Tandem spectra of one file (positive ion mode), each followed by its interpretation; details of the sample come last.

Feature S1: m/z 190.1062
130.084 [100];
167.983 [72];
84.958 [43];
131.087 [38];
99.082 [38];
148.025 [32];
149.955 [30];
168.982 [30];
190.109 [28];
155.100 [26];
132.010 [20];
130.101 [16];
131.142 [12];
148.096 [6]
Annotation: Tentative composition C8H16NO4+. This scan alone may not settle the call. Some main peaks are unassigned, so the spectrum may be mixed. Retention time: 1.9 min.

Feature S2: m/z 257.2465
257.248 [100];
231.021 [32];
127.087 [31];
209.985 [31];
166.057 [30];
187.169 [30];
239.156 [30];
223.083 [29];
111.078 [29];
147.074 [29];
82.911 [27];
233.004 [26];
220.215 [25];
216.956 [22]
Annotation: Tentative composition C16H33O2+. This scan alone may not settle the call. Some main peaks are unassigned, so the spectrum may be mixed. Retention time: 2.1 min.

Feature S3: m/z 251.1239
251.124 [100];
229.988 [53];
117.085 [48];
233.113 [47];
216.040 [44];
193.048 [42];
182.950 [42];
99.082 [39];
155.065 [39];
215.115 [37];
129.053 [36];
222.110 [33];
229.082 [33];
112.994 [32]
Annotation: Tentative composition C12H20NaO4+. This scan alone may not settle the call. Some main peaks are unassigned, so the spectrum may be mixed. Retention time: 2.4 min.

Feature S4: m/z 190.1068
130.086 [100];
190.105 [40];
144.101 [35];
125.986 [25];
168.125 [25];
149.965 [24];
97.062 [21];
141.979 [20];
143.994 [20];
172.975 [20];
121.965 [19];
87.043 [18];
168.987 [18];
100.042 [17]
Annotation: Tentative composition C8H16NO4+. Some main peaks are unassigned, so the spectrum may be mixed. Retention time: 2.1 min.

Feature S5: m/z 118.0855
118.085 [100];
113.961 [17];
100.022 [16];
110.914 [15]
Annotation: The ion is C5H12NO2+. This scan alone may not settle the call. Retention time: 2.1 min.

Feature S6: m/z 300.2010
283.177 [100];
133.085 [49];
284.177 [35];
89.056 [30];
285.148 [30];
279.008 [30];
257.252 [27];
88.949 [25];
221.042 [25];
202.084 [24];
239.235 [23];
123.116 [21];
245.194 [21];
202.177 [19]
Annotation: The ion is C12H30NO7+. This scan alone may not settle the call. Some main peaks are unassigned, so the spectrum may be mixed. Retention time: 2.0 min.

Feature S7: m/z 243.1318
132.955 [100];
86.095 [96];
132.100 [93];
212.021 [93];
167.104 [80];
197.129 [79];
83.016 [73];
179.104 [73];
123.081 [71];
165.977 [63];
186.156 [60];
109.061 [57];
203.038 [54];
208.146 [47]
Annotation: Small ions: 86.095 C5H12N+. Retention time: 2.4 min.

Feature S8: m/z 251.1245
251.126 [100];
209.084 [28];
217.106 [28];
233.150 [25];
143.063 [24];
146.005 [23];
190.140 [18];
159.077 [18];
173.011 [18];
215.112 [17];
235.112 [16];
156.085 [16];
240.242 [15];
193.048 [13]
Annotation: Tentative composition C12H20NaO4+. This scan alone may not settle the call. Some main peaks are unassigned, so the spectrum may be mixed. Retention time: 2.3 min.

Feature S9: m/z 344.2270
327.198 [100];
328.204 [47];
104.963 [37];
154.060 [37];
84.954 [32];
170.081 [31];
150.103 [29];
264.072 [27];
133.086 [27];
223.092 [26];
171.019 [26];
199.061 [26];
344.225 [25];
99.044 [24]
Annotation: The ion is C14H34NO8+. This scan alone may not settle the call. Retention time: 2.1 min.

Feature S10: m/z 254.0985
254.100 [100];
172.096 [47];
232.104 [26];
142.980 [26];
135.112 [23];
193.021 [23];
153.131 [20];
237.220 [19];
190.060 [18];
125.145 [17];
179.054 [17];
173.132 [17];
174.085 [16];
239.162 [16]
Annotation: Tentative composition C10H17NNaO5+. This ion alone may not settle the call. Some main peaks are unassigned, so the spectrum may be mixed. Retention time: 2.3 min.

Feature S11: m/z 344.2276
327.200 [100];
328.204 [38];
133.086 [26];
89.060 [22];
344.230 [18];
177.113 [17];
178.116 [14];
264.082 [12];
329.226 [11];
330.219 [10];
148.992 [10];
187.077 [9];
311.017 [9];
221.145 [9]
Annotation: [M+NH4]+ of C14H30O8: heptaethylene glycol, OCCOCCOCCOCCOCCOCCOCCO. Class: Organooxygen compounds. This scan alone may not settle the call. Confidence 0.91. Retention time: 2.2 min.
Chance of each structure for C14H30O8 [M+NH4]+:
0.91 heptaethylene glycol, OCCOCCOCCOCCOCCOCCOCCO
0.09 something else
Peaks:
m/z 344.230 precursor
m/z 327.200 C14H31O8+ loss of NH3
m/z 177.113 C8H17O4+ loss of C6H17NO4
m/z 133.086 C6H13O3+
m/z 89.060 C4H9O2+

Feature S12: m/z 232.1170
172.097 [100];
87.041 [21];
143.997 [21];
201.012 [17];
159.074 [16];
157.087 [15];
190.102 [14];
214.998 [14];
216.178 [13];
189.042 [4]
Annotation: The ion is C10H18NO5+. This scan alone may not settle the call. Confidence 0.90. Retention time: 2.3 min.
Peaks:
m/z 172.097 C8H14NO3+ loss of C2H4O2
m/z 157.087 C8H13O3+ loss of C2H5NO2

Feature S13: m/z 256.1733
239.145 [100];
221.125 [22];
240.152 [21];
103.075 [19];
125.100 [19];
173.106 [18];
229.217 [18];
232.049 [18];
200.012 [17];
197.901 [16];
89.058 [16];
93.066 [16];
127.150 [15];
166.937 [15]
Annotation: The ion is C10H26NO6+. This scan alone may not settle the call. Some main peaks are unassigned, so the spectrum may be mixed. Retention time: 2.0 min.

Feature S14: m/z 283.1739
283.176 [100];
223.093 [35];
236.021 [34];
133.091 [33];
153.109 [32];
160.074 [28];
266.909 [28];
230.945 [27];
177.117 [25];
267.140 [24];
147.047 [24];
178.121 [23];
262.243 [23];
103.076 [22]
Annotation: The ion is C12H27O7+. This scan alone may not settle the call. Some main peaks are unassigned, so the spectrum may be mixed. Retention time: 2.1 min.

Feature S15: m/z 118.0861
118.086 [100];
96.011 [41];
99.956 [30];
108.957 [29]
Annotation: Tentative composition C5H12NO2+. Retention time: 2.3 min.

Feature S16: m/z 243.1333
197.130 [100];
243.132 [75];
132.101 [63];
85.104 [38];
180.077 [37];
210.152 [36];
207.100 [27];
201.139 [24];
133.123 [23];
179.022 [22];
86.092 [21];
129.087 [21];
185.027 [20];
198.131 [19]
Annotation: Tentative composition C11H19N2O4+. Retention time: 2.5 min.

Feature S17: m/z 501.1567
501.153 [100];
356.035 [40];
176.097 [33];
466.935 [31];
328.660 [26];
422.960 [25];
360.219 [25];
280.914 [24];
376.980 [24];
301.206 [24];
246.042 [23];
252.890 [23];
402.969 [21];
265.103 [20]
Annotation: Tentative composition C20H30NaO13+. This ion alone may not settle the call. Some main peaks are unassigned, so the spectrum may be mixed. Retention time: 2.2 min.

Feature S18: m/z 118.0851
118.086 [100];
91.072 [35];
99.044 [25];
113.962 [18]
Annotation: Tentative composition C5H12NO2+. This scan alone may not settle the call. Retention time: 2.1 min.

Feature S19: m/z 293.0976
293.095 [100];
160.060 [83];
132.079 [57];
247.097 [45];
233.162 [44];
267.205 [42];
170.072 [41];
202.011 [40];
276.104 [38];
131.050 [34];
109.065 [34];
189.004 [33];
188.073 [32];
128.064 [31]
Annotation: Tentative composition C10H17N2O8+. This scan alone may not settle the call. Retention time: 2.2 min.

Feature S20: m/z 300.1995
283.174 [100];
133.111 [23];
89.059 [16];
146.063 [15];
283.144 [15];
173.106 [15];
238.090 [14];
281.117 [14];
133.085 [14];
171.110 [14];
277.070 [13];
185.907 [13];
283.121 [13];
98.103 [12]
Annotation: The ion is C12H30NO7+. This scan alone may not settle the call. Some main peaks are unassigned, so the spectrum may be mixed. Retention time: 2.3 min.

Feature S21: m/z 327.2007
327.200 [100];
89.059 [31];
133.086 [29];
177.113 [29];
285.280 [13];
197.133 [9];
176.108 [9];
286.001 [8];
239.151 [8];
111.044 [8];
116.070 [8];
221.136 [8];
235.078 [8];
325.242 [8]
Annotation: [M+H]+ of C14H30O8: heptaethylene glycol, OCCOCCOCCOCCOCCOCCOCCO. Retention time: 2.4 min.

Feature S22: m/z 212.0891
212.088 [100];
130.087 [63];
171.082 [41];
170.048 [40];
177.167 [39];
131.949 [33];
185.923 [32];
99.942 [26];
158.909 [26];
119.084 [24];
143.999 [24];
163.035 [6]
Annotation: Tentative composition C8H15NNaO4+. This ion alone may not settle the call. Retention time: 2.0 min.

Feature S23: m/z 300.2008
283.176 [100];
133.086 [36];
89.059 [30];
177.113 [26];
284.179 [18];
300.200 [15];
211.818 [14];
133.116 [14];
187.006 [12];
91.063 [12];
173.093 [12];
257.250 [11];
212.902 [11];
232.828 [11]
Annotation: Tentative composition C12H30NO7+. This ion alone may not settle the call. Confidence 0.76. Retention time: 2.2 min.
Peaks:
m/z 300.200 precursor
m/z 283.176 C12H27O7+ loss of NH3
m/z 133.086 C6H13O3+ loss of C6H17NO4
m/z 89.059 C4H9O2+

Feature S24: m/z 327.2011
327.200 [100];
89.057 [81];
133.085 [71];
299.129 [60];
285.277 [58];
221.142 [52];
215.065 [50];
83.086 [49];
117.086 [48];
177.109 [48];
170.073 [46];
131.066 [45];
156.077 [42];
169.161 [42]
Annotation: Tentative composition C14H31O8+. Some main peaks are unassigned, so the spectrum may be mixed. Retention time: 2.2 min.

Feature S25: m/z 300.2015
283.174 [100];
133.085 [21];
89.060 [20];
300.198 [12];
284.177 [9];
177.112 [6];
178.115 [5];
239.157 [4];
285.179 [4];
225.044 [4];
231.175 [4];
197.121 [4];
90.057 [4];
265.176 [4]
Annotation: Tentative composition C12H30NO7+. This ion alone may not settle the call. Confidence 0.71. Retention time: 2.2 min.
Peaks:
m/z 300.198 precursor
m/z 283.174 C12H27O7+ loss of NH3
m/z 133.085 C6H13O3+ loss of C6H17NO4
m/z 89.060 C4H9O2+

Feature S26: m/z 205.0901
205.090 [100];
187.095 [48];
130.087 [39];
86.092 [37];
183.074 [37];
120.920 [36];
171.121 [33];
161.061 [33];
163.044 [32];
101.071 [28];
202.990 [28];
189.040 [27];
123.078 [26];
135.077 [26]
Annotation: Losses from the precursor: C3H6 to 163.044. Small ions: 130.087 C6H12NO2+. Retention time: 2.5 min.

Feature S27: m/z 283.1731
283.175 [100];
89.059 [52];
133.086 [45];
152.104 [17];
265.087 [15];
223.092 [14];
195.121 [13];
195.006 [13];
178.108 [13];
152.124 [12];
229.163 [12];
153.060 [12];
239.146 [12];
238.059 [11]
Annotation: The ion is C12H27O7+. This scan alone may not settle the call. Retention time: 2.2 min.

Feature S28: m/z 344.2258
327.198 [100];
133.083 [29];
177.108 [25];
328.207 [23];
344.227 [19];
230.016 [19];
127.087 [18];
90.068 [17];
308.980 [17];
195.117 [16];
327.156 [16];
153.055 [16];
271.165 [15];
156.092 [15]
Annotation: Tentative composition C14H34NO8+. This scan alone may not settle the call. Retention time: 2.2 min.

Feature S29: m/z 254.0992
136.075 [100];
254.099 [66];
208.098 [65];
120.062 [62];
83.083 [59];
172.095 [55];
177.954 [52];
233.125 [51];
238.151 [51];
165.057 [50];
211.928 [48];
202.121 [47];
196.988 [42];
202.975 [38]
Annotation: Tentative composition C10H17NNaO5+. This ion alone may not settle the call. Some main peaks are unassigned, so the spectrum may be mixed. Retention time: 2.1 min.

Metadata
Sample origin: Homo sapiens
MS platform: maXis
Study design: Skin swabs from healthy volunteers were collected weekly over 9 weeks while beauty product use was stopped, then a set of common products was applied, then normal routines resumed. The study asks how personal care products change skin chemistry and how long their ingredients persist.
Clinical group: healthy
Treatment: personal products before study
Time: week 0
Material: skin swab, Face
Method: C18 positive ESI, maXis Q-TOF
Data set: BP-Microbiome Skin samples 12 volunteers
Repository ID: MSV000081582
